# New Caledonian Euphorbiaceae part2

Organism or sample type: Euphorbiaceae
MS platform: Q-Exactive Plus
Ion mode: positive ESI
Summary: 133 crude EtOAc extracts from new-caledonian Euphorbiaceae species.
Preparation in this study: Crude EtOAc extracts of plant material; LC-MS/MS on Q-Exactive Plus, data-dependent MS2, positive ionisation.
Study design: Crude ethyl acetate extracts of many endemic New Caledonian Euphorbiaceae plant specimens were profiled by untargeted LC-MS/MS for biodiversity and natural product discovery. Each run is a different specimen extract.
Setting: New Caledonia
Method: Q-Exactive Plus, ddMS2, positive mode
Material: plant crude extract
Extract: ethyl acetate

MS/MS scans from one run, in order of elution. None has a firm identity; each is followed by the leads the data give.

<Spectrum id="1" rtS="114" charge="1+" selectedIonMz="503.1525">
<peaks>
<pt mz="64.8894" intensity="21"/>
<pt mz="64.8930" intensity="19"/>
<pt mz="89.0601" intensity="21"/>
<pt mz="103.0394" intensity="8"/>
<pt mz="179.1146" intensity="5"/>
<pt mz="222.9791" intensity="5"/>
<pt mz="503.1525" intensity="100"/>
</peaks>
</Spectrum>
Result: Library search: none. No confident formula. Small ions: 103.0394 C4H7O3+, 89.0601 C4H9O2+.

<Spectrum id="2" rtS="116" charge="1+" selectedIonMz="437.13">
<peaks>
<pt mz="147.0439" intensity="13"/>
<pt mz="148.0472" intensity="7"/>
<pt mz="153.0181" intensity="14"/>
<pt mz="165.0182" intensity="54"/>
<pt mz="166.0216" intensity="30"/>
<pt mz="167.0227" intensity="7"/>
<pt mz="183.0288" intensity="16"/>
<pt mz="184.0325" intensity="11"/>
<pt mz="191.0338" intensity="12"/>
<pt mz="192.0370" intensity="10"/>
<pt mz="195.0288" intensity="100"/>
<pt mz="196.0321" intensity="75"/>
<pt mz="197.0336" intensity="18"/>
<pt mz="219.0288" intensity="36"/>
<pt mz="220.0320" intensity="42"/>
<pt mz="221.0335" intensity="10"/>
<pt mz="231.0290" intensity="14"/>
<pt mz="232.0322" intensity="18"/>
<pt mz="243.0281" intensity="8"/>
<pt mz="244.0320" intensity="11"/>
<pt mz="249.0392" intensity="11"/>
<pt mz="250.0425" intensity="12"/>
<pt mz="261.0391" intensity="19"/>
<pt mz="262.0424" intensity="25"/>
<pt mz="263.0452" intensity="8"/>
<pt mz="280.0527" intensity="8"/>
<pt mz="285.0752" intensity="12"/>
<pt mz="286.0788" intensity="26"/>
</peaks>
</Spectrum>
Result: Reads as calcium adduct ion (CaC18H27N3O5S+).

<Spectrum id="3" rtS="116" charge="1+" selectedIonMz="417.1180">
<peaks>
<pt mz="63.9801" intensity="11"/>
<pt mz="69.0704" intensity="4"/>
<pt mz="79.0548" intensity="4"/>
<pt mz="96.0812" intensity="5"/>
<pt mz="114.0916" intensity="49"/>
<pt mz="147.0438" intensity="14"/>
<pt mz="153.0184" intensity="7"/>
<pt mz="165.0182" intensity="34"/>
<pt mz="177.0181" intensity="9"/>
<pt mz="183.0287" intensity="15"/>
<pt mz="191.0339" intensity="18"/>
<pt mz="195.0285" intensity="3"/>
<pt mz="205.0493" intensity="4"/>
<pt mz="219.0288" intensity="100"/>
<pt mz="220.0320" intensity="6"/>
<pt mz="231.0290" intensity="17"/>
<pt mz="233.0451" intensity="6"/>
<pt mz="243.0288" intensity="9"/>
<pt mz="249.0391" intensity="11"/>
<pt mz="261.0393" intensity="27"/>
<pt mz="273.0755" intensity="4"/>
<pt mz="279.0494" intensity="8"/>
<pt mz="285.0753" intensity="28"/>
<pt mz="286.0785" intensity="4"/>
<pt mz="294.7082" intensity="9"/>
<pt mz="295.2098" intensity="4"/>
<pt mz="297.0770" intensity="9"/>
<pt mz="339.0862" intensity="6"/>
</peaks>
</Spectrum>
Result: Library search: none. No confident formula. Small ions: 114.0916 C6H12NO+, 96.0812 C6H10N+.

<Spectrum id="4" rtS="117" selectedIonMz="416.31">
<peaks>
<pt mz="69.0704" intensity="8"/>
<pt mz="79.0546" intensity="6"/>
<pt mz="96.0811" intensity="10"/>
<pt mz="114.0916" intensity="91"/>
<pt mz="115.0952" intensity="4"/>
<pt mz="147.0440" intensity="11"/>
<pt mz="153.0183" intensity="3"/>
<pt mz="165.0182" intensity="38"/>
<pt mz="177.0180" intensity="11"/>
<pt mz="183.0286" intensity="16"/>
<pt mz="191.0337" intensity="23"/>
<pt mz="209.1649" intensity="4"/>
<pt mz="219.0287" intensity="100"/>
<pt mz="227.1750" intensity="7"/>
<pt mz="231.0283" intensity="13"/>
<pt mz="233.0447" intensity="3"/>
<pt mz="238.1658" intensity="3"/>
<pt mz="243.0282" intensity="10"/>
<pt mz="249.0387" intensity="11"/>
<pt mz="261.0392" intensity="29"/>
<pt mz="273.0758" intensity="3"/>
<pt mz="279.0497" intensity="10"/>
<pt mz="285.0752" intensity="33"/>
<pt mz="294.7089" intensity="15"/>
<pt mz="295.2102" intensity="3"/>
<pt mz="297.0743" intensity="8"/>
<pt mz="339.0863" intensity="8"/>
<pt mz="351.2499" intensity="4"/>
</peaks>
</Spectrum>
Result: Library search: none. No confident formula. Small ions: 114.0916 C6H12NO+, 96.0811 C6H10N+, 79.0546 C6H7+, 69.0704 C5H9+.

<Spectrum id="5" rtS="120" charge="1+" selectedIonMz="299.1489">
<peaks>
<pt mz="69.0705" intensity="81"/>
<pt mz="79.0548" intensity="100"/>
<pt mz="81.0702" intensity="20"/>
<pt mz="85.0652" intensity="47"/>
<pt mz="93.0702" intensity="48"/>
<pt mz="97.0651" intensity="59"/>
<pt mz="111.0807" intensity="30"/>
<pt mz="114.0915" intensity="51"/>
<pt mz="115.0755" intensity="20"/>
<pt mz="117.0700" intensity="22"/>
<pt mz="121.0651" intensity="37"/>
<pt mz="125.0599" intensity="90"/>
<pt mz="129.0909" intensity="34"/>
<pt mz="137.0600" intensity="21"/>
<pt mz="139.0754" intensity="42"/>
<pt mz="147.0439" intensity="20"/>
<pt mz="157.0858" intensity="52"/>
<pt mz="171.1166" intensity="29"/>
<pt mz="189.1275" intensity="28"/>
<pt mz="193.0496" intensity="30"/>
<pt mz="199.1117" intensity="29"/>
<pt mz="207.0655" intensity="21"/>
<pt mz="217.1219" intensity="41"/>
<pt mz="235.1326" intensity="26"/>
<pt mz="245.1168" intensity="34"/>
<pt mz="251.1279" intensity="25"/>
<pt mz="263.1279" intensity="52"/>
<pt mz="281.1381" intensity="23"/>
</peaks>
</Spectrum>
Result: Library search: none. No confident formula. Small ions: 125.0599 C7H9O2+, 121.0651 C8H9O+, 117.0700 C9H9+, 115.0755 C6H11O2+, 114.0915 C6H12NO+, 111.0807 C7H11O+, 97.0651 C6H9O+, 93.0702 C7H9+, 85.0652 C5H9O+, 81.0702 C6H9+, 79.0548 C6H7+, 69.0705 C5H9+.

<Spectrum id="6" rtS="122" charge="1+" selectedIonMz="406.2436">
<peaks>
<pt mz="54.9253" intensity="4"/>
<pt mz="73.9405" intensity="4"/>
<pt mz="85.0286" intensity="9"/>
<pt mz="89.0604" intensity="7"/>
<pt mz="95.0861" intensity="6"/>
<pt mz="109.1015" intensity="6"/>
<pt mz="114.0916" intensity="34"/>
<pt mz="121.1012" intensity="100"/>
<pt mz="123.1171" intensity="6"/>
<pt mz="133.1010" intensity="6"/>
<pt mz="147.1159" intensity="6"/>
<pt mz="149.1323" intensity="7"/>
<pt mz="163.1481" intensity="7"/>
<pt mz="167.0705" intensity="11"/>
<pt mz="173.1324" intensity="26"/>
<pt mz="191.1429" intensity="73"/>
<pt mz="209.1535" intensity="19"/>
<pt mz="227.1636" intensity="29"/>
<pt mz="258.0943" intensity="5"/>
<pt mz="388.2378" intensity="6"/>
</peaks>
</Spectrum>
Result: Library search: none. No confident formula. Small ions: 173.1324 C13H17+, 163.1481 C12H19+, 149.1323 C11H17+, 114.0916 C6H12NO+, 109.1015 C8H13+, 95.0861 C7H11+, 89.0604 C4H9O2+, 85.0286 C4H5O2+.

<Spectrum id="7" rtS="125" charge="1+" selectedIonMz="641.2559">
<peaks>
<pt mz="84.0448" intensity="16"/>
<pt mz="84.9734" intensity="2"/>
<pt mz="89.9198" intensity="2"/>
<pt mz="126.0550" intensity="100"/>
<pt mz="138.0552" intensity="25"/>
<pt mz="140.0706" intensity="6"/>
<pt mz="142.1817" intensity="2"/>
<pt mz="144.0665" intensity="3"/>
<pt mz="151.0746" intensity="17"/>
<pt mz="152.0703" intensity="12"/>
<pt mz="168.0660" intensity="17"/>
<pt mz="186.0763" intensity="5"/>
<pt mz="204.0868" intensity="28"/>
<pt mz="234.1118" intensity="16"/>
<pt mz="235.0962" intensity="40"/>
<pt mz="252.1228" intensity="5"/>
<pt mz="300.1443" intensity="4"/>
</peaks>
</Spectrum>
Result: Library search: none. No confident formula. Small ions: 168.0660 C8H10NO3+, 140.0706 C7H10NO2+, 138.0552 C7H8NO2+, 126.0550 C6H8NO2+, 84.0448 C4H6NO+.

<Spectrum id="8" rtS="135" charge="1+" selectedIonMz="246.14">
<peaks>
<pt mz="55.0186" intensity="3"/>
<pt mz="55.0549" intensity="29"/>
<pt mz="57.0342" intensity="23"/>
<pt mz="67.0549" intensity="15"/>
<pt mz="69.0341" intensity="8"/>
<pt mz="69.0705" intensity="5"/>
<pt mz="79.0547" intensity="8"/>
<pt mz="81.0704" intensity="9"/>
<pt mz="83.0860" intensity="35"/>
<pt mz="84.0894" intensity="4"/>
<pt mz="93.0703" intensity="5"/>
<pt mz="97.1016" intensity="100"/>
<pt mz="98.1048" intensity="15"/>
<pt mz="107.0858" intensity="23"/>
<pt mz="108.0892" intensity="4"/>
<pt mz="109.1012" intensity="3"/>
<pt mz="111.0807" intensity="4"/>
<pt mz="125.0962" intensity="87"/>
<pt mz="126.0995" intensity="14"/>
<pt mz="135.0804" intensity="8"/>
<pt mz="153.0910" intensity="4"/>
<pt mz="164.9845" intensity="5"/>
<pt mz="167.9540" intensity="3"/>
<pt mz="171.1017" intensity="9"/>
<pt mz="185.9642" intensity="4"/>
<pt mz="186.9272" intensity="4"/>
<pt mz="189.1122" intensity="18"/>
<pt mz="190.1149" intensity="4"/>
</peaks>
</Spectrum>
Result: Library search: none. No confident formula.

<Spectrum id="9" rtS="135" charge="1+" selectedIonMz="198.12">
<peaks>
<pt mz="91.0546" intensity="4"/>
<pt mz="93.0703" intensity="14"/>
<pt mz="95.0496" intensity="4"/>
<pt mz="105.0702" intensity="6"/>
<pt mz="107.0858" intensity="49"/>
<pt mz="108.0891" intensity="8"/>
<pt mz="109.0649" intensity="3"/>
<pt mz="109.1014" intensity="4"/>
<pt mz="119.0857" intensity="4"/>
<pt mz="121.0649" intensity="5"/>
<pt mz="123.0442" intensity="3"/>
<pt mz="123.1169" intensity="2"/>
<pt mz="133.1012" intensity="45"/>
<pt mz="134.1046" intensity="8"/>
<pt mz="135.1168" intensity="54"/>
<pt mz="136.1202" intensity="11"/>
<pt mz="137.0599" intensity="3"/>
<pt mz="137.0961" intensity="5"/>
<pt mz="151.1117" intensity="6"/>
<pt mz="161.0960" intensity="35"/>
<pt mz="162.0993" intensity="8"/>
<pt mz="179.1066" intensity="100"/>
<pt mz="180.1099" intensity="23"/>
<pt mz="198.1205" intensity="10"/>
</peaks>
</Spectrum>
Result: Likely Loliolide, CC1(C)CC(O)CC2(C)OC(=O)C=C12 (C11H16O3, [M+H]+). Likely class: Benzofurans. The selected precursor is its M+1 isotope peak.

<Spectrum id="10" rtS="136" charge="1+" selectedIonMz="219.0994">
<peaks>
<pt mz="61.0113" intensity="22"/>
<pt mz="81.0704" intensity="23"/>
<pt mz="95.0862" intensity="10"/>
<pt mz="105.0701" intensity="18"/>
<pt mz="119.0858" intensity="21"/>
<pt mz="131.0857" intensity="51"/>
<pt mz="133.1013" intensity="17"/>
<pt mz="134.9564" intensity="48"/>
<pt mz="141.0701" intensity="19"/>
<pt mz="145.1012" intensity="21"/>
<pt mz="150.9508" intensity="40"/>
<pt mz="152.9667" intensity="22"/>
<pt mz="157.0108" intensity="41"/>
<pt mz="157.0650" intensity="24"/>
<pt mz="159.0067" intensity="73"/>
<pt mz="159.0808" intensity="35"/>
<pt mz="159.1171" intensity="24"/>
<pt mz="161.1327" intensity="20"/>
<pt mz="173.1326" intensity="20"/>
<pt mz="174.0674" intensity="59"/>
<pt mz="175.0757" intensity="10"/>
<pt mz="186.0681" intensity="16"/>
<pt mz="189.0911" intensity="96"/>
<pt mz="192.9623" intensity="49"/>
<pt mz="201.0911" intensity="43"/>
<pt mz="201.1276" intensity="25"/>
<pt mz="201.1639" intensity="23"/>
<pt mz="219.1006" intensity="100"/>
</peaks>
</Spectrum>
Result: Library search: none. No confident formula. Small ions: 119.0858 C9H11+, 105.0701 C8H9+, 95.0862 C7H11+, 81.0704 C6H9+.

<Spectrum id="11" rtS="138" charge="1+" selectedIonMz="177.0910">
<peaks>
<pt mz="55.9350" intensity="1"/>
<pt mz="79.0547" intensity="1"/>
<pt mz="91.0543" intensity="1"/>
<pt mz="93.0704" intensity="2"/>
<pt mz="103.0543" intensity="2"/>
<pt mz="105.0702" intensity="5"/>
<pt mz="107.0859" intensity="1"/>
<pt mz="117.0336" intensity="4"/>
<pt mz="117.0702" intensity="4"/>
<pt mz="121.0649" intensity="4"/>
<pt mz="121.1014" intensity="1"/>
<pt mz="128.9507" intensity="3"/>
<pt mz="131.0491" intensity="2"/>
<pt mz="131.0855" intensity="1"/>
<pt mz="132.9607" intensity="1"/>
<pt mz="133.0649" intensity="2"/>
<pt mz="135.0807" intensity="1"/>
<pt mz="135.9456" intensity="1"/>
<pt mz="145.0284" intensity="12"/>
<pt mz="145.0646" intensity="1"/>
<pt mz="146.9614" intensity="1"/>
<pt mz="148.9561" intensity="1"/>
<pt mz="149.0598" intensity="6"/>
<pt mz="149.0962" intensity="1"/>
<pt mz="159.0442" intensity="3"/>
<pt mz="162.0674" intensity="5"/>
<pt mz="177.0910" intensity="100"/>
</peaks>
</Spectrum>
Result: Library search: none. No confident formula. Small ions: 149.0962 C10H13O+, 135.0807 C9H11O+, 131.0855 C10H11+, 121.0649 C8H9O+, 117.0702 C9H9+, 107.0859 C8H11+, 105.0702 C8H9+, 103.0543 C8H7+, 93.0704 C7H9+, 91.0543 C7H7+, 79.0547 C6H7+.

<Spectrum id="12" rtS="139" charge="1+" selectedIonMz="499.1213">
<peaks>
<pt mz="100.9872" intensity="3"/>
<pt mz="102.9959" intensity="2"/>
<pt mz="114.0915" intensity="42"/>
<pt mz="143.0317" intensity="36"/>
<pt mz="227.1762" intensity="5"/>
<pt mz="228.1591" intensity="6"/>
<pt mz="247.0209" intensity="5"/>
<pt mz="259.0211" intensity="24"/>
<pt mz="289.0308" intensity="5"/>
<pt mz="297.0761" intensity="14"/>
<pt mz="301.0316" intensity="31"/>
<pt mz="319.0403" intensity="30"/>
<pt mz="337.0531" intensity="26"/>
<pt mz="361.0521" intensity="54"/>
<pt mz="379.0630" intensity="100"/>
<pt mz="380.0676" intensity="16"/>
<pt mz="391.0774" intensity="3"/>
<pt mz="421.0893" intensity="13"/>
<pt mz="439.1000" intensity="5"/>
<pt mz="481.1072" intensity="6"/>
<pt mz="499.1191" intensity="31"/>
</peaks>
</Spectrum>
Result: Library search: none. No confident formula. Small ions: 114.0915 C6H12NO+.

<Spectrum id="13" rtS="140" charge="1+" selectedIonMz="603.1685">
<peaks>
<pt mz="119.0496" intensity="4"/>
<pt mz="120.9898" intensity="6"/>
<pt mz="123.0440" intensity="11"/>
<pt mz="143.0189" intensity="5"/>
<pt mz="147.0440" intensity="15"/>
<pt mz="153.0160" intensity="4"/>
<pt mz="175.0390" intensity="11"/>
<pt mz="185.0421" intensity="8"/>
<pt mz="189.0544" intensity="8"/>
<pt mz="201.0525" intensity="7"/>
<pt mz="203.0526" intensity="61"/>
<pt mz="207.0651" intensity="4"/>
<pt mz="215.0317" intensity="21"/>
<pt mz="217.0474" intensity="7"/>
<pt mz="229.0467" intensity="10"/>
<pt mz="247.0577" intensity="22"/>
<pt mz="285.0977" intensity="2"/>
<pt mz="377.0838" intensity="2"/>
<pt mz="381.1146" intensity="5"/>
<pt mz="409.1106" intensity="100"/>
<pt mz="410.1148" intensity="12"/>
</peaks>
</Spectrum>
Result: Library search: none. No confident formula. Small ions: 123.0440 C7H7O2+.

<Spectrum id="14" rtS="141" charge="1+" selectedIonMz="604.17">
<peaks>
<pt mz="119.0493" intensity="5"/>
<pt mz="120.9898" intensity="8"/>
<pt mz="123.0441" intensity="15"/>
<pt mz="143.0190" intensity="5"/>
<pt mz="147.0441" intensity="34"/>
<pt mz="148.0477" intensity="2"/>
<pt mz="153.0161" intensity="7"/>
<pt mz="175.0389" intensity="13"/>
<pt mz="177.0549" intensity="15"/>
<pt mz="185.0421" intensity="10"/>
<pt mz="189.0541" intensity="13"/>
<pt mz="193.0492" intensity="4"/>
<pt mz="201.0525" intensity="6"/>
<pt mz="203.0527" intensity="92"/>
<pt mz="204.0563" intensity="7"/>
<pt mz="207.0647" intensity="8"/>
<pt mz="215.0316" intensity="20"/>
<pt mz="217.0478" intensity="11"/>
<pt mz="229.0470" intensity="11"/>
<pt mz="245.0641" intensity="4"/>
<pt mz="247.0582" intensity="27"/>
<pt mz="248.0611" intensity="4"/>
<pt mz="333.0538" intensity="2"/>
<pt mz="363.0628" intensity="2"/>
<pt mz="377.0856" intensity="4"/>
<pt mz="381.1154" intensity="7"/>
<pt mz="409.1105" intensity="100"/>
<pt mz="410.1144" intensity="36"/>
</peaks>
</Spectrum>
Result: Ion C27H32NaO14+, likely [M+Na]+ of C27H32O14; structure open. The selected precursor is its M+1 isotope peak.

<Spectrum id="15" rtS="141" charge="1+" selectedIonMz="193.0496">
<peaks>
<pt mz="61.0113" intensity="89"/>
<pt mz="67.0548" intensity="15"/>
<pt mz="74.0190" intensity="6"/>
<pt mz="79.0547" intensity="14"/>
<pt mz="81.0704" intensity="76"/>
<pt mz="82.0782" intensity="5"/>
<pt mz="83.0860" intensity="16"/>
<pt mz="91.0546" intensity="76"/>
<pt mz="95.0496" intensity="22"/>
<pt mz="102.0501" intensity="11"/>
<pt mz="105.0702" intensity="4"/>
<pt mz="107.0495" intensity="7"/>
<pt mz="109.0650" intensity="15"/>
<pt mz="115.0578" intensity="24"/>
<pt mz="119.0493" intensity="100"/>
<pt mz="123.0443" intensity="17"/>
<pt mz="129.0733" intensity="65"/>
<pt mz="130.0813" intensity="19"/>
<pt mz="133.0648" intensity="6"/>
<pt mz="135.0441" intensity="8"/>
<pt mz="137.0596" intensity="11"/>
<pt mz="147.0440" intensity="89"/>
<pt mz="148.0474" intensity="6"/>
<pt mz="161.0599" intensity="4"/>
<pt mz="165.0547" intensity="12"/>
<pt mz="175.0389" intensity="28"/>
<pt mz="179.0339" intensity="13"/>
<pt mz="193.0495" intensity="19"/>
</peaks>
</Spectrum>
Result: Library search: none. No confident formula. Small ions: 123.0443 C7H7O2+, 107.0495 C7H7O+, 95.0496 C6H7O+, 91.0546 C7H7+, 81.0704 C6H9+, 79.0547 C6H7+, 67.0548 C5H7+.
